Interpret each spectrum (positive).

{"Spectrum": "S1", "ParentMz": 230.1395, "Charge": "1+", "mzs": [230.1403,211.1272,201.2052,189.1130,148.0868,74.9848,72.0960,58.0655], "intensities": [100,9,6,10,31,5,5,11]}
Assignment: Tentative composition C12H16N5+. tR 522 s.
Peak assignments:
- m/z 58.0655 C3H8N+
- m/z 148.0868 C8H10N3+ loss of C4H6N2
- m/z 189.1130 C10H13N4+ loss of C2H3N
- m/z 230.1403 C12H16N5+ (precursor)

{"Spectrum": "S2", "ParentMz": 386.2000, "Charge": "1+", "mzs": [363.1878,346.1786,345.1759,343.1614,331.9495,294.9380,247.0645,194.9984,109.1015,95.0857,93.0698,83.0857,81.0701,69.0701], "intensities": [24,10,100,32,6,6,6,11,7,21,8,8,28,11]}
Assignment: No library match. No confident formula. Low-mass fragments fit 109.1015 C8H13+, 95.0857 C7H11+, 93.0698 C7H9+, 83.0857 C6H11+, 81.0701 C6H9+, 69.0701 C5H9+. tR 503 s.

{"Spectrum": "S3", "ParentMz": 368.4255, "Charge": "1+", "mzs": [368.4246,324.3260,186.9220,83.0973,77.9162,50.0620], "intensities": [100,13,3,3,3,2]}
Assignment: Tentative composition C25H54N+. tR 507 s.

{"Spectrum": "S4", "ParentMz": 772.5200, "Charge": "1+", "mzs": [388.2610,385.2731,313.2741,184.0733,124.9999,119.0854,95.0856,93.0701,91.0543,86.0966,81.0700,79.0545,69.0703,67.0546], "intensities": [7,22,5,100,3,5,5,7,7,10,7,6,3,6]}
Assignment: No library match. No confident formula. Low-mass fragments fit 95.0856 C7H11+, 93.0701 C7H9+, 91.0543 C7H7+, 86.0966 C5H12N+, 81.0700 C6H9+, 79.0545 C6H7+, 67.0546 C5H7+. tR 503 s.

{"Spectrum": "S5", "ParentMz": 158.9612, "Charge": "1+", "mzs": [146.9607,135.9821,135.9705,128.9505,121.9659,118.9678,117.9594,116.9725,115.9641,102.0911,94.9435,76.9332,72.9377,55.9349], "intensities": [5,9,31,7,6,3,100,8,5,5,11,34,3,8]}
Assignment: Likely inorganic or metal-containing ion. tR 519 s.

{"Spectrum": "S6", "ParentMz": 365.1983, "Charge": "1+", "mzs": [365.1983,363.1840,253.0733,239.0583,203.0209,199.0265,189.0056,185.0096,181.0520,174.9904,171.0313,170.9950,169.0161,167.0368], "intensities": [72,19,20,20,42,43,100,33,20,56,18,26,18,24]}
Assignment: Likely metal adduct ion. tR 510 s.

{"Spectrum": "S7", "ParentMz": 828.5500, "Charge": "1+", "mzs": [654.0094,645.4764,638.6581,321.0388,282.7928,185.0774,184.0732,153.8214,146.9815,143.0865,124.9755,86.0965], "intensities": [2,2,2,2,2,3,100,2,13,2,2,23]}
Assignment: Likely the lipid PC 40:9 (C48H78NO8P, [M+H]+). tR 503 s.
Peak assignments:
- m/z 86.0965 C5H12N+
- m/z 184.0732 C5H15NO4P+

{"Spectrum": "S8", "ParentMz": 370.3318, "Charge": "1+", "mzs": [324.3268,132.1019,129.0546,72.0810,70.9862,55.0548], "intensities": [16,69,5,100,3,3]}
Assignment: [M+H]+ of C22H43NO3; a weak lead is 2-(heptadecanoylamino)pentanoic acid, CCCCCCCCCCCCCCCCC(=O)NC(CCC)C(=O)O or something close to it. tR 518 s.
Peak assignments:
- m/z 72.0810 C4H10N+
- m/z 129.0546 C6H9O3+
- m/z 132.1019 C6H14NO2+
- m/z 324.3268 C21H42NO+ loss of CH2O2
Ranked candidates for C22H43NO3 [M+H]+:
- 2-(heptadecanoylamino)pentanoic acid, CCCCCCCCCCCCCCCCC(=O)NC(CCC)C(=O)O, p=10%
- other, p=90%

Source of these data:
Organism: Mus musculus
Instrument: Q Exactive
Method: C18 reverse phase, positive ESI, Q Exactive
Material: kidney
Extract: methanol-water (1:1)
Sex: female
Data set: ABX 3D Mouse Plates 17-21
Tags: Antibiotics, mouse models
